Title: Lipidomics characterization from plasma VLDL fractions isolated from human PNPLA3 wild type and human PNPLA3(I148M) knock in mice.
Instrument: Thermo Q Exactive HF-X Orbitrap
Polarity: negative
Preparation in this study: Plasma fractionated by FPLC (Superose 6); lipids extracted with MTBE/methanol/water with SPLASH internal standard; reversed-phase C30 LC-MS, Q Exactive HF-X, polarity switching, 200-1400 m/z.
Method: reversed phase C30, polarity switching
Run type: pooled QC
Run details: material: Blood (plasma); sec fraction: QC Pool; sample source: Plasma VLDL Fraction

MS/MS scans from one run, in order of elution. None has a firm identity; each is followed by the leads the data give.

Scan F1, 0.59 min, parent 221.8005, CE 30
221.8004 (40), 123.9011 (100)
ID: Reads as inorganic or metal-containing ion. (p = 0.65)

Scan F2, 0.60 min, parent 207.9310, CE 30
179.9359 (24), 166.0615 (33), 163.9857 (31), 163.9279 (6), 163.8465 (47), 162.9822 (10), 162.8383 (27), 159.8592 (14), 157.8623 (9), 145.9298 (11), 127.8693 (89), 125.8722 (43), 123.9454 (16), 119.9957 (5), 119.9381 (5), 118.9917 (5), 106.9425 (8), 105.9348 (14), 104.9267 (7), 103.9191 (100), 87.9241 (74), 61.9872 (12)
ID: Reads as inorganic or metal-containing ion. (p = 0.80)

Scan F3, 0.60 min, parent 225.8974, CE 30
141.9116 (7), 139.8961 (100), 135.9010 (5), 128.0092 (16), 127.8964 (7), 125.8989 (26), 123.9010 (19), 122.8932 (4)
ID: Reads as inorganic or metal-containing ion. (p = 0.80) The spectrum may be mixed.

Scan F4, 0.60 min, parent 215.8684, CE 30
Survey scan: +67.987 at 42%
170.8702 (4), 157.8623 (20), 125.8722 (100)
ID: Reads as inorganic or metal-containing ion. (p = 0.80)

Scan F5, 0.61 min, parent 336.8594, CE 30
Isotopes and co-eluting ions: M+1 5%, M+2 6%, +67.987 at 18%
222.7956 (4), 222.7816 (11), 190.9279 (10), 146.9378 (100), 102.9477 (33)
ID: Reads as inorganic or metal-containing ion. (p = 0.80)

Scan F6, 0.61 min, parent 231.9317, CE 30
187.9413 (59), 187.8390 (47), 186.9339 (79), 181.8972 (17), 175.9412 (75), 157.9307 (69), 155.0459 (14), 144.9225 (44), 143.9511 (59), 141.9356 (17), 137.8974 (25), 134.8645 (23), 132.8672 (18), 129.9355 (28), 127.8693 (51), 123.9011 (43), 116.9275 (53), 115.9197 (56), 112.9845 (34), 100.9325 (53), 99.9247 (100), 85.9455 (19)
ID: Reads as inorganic or metal-containing ion. (p = 0.80)

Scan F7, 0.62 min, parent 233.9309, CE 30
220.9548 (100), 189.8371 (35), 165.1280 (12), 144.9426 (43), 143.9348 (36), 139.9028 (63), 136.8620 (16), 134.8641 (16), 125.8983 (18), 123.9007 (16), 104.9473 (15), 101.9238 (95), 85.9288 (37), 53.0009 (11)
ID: Reads as inorganic or metal-containing ion. (p = 0.80)

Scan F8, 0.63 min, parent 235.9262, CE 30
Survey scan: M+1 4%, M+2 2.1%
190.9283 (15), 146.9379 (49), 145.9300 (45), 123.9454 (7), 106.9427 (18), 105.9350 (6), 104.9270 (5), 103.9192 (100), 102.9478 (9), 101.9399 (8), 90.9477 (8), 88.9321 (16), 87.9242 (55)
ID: Reads as inorganic or metal-containing ion. (p = 0.80)
